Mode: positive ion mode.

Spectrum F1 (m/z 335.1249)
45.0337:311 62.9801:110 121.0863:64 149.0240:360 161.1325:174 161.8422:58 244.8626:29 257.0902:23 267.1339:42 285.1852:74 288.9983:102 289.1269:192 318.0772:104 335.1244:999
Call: Low-mass fragments fit 161.1325 C12H17+, 121.0863 C5H13O3+, 45.0337 C2H5O+.

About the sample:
Species: Homo sapiens
Acquired on: 6545 Q-TOF LC/MS
Study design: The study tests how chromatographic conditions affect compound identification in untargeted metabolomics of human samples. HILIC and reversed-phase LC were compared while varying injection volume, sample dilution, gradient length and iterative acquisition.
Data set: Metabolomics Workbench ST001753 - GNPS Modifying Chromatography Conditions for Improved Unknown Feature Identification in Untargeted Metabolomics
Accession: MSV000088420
